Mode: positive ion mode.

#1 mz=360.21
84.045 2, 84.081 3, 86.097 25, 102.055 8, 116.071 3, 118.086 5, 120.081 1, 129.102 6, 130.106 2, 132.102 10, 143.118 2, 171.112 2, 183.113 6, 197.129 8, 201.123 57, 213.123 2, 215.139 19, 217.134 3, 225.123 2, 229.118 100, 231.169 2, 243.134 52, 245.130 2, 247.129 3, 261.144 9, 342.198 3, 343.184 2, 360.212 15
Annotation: Small ions: 132.102 C6H14NO2+, 129.102 C6H13N2O+, 102.055 C4H8NO2+, 86.097 C5H12N+. Possible markers: 86.097 (leucine or isoleucine immonium). Formula: undetermined. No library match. It comes off at 2.9 min.

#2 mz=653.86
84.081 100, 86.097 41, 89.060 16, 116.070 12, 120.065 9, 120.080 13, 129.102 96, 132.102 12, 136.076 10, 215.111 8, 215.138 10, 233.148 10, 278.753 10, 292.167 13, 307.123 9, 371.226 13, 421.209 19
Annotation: Small ions: 136.076 C8H10NO+, 132.102 C6H14NO2+, 129.102 C6H13N2O+, 120.080 C8H10N+, 120.065 C4H10NO3+, 116.070 C5H10NO2+, 89.060 C4H9O2+, 86.097 C5H12N+, 84.081 C5H10N+. Possible markers: 89.060 (polyethylene glycol unit), 86.097 (leucine or isoleucine immonium), 84.081 (lysine or pipecolate immonium). Formula: undetermined. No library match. It comes off at 2.9 min.

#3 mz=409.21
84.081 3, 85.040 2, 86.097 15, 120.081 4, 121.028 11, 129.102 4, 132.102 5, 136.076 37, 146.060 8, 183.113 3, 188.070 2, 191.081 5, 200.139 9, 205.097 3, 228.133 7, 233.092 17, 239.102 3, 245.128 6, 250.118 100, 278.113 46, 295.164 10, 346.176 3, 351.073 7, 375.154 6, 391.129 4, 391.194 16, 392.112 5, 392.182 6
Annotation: Small ions: 136.076 C8H10NO+, 132.102 C6H14NO2+, 86.097 C5H12N+. Possible markers: 136.076 (tyrosine immonium). Formula: undetermined. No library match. It comes off at 2.8 min.

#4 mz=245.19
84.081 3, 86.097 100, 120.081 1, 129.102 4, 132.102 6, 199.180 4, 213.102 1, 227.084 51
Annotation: Formula: undetermined. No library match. It comes off at 2.9 min.

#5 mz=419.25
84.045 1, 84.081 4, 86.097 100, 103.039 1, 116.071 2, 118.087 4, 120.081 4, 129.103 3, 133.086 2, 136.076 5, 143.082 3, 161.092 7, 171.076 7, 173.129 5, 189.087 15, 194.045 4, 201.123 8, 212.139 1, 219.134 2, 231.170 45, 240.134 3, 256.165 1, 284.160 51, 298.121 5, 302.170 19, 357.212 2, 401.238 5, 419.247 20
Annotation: Small ions: 173.129 C8H17N2O2+, 171.076 C7H11N2O3+, 161.092 C6H13N2O3+, 86.097 C5H12N+. Possible markers: 86.097 (leucine or isoleucine immonium). Formula: undetermined. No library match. It comes off at 2.8 min.

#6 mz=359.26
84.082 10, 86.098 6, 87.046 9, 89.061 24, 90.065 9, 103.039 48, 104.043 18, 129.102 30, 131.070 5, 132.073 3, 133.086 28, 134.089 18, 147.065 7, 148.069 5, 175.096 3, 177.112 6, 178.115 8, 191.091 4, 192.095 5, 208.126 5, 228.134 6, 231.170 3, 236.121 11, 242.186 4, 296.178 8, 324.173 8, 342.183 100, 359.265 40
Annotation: Small ions: 133.086 C6H13O3+, 131.070 C6H11O3+, 129.102 C6H13N2O+, 103.039 C4H7O3+. Possible markers: 133.086 (polyethylene glycol unit). Formula: undetermined. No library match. It comes off at 2.8 min.

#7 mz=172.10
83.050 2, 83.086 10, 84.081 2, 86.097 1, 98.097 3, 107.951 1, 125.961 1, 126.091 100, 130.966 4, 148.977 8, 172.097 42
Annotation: Formula: undetermined. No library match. It comes off at 2.7 min.

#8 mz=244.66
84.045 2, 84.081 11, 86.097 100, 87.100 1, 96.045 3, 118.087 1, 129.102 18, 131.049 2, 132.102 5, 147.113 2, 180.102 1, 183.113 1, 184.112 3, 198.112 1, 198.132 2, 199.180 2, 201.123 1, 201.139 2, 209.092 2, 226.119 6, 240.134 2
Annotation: Formula: undetermined. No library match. It comes off at 2.8 min.

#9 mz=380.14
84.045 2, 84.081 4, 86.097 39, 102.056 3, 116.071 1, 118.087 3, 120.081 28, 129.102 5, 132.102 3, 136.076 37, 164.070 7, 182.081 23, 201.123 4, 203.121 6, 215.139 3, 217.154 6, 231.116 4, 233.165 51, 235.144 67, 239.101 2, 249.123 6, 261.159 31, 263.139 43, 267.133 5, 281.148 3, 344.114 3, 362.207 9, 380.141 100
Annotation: Small ions: 136.076 C8H10NO+, 129.102 C6H13N2O+, 120.081 C8H10N+, 86.097 C5H12N+, 84.081 C5H10N+. Possible markers: 136.076 (tyrosine immonium), 120.081 (phenylalanine immonium), 86.097 (leucine or isoleucine immonium). Formula: undetermined. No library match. It comes off at 2.8 min.

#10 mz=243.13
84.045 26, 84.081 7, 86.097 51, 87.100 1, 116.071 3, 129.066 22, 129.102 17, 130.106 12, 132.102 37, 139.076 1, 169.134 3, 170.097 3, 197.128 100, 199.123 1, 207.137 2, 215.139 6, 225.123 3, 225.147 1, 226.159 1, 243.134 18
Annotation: Small ions: 132.102 C6H14NO2+, 129.102 C6H13N2O+. Formula: undetermined. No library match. It comes off at 2.8 min.

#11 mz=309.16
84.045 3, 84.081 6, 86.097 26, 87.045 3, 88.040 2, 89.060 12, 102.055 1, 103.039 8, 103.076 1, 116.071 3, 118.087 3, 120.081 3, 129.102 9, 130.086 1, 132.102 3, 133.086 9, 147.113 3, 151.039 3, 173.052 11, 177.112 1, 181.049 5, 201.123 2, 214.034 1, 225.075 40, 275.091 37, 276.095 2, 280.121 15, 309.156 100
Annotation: Small ions: 147.113 C6H15N2O2+, 132.102 C6H14NO2+, 129.102 C6H13N2O+, 120.081 C8H10N+, 118.087 C5H12NO2+, 103.039 C4H7O3+, 89.060 C4H9O2+, 88.040 C3H6NO2+, 86.097 C5H12N+, 84.081 C5H10N+. Possible markers: 89.060 (polyethylene glycol unit), 86.097 (leucine or isoleucine immonium), 84.081 (lysine or pipecolate immonium). Formula: undetermined. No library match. It comes off at 2.8 min.

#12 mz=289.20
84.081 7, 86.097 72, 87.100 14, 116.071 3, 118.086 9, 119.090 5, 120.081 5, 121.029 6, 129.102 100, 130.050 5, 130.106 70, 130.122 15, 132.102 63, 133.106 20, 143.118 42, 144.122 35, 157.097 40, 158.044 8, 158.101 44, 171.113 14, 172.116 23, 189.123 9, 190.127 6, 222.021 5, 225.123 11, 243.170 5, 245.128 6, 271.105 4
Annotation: Small ions: 143.118 C7H15N2O+, 129.102 C6H13N2O+, 86.097 C5H12N+, 84.081 C5H10N+. Possible markers: 86.097 (leucine or isoleucine immonium). Formula: undetermined. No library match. It comes off at 2.8 min.

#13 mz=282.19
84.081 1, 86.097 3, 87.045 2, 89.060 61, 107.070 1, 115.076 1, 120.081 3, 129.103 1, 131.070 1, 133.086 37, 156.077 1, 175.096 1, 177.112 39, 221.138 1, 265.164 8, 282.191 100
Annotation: Small ions: 133.086 C6H13O3+, 89.060 C4H9O2+. Possible markers: 133.086 (polyethylene glycol unit), 89.060 (polyethylene glycol unit). Formula: undetermined. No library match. It comes off at 2.9 min.

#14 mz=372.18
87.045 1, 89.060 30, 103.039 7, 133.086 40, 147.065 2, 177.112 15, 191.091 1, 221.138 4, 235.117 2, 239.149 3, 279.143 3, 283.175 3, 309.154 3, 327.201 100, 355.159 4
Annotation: Small ions: 133.086 C6H13O3+, 103.039 C4H7O3+, 89.060 C4H9O2+. Possible markers: 133.086 (polyethylene glycol unit), 89.060 (polyethylene glycol unit). Formula: undetermined. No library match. It comes off at 2.8 min.

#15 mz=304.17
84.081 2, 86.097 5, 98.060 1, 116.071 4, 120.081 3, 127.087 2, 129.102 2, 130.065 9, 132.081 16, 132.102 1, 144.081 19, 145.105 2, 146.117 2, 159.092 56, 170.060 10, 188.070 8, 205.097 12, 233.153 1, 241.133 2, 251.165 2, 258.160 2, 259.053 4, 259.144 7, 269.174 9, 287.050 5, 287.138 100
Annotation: Small ions: 144.081 C10H10N+, 132.081 C9H10N+, 130.065 C9H8N+. Formula: undetermined. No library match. It comes off at 2.9 min.

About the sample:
Organism or sample type: Homo sapiens
Mass spectrometer: Q Exactive
This injection: method: Q Exactive; material: feces
Title: AMG SeedGrant
